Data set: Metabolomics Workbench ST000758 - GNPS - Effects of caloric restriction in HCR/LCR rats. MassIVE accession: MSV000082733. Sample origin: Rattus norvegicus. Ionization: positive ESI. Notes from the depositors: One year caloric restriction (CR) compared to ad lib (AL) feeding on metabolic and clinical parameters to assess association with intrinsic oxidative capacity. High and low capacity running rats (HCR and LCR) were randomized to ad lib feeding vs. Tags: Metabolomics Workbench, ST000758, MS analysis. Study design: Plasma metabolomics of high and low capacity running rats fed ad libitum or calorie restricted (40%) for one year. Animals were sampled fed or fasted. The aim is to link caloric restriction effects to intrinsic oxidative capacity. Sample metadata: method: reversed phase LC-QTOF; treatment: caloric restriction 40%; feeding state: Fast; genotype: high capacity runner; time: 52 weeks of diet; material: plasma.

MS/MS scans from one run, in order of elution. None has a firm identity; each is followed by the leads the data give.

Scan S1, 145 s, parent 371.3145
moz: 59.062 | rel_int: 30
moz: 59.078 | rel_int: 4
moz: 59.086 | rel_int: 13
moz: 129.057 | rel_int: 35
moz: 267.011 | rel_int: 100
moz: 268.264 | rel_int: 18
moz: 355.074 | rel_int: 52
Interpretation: Ion formula probably C22H43O4+. This spectrum alone may not be enough to confirm it. Much of the strong signal is not assigned to this ion.

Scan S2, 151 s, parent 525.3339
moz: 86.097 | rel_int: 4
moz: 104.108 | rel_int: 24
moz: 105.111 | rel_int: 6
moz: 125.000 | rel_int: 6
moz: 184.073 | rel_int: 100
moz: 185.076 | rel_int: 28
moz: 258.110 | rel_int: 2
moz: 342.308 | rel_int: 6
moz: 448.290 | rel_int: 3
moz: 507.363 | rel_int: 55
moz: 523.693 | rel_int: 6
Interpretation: Ion formula probably C25H51NO8P+. What was isolated is the M+1 isotope of that ion. (p = 0.66)

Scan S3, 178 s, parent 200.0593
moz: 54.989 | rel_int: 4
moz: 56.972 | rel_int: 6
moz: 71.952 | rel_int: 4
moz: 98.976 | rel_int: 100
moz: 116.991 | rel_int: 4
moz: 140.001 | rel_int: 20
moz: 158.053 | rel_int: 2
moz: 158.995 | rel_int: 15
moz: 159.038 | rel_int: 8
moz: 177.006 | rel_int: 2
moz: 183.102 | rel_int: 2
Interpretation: Reads as calcium adduct ion (CaC7H14NO3+). (p = 0.58)

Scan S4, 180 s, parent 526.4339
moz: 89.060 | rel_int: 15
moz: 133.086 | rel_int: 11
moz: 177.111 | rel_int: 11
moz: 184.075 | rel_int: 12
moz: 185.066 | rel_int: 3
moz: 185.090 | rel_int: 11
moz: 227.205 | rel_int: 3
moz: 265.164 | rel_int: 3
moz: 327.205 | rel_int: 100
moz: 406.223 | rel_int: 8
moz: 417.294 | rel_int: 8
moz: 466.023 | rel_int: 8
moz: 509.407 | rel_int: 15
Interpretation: Neutral losses: NH3 to 509.407. Fragments with one fitting formula: 133.086 C6H13O3+, 89.060 C4H9O2+. No formula scored well. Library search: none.

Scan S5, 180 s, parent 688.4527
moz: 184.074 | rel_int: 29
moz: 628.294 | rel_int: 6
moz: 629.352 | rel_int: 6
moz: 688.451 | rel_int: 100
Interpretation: C36H67NO9P+; most likely C36H66NO9P as [M+H]+. No structure assigned. Class: Glycerophospholipids. (p = 0.78).
Fragment ions: 184.074 = C5H15NO4P+ | 688.451 = precursor

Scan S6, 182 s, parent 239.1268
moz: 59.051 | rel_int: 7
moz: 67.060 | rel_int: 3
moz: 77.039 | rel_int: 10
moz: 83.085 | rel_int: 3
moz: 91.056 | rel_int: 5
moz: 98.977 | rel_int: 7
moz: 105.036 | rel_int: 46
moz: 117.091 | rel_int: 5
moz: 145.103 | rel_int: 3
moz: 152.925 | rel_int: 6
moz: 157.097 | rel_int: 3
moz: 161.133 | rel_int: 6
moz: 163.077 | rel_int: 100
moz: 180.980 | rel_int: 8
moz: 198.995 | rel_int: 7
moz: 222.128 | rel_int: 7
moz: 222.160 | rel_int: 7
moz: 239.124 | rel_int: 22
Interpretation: Fragments with one fitting formula: 161.133 C12H17+, 117.091 C6H13O2+, 77.039 C6H5+. No formula scored well. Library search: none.

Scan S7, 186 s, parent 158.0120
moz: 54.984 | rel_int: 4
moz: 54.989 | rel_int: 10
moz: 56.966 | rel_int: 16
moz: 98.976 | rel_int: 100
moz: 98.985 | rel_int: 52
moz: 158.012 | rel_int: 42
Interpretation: Reads as inorganic or metal-containing ion. (p = 0.65)

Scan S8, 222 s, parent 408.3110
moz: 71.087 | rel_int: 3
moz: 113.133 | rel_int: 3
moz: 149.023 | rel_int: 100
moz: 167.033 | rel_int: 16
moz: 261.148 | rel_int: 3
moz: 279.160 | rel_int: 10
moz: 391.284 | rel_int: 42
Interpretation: C24H42NO4+; most likely C24H38O4 as [M+NH4]+. No structure assigned. (p = 0.87).
Possible structures for C24H38O4 [M+NH4]+ (probability): 0.30 Bis(2-ethylhexyl) terephthalate, CCCCC(CC)COC(=O)c1ccc(C(=O)OCC(CC)CCCC)cc1 | 0.09 bis(2-ethylhexyl) benzene-1,3-dicarboxylate, CCCCC(CC)COC(=O)c1cccc(C(=O)OCC(CC)CCCC)c1 | 0.06 dioctyl benzene-1,4-dicarboxylate, CCCCCCCCOC(=O)c1ccc(C(=O)OCCCCCCCC)cc1 | 0.04 bis(6-methylheptyl) benzene-1,3-dicarboxylate, CC(C)CCCCCOC(=O)c1cccc(C(=O)OCCCCCC(C)C)c1 | 0.04 dioctyl benzene-1,3-dicarboxylate, CCCCCCCCOC(=O)c1cccc(C(=O)OCCCCCCCC)c1 | 0.47 something else
Fragment ions: 149.023 = C8H5O3+ | 167.033 = C8H7O4+ | 279.160 = C16H23O4+ (C8H19N lost) | 391.284 = C24H39O4+ (NH3 lost)
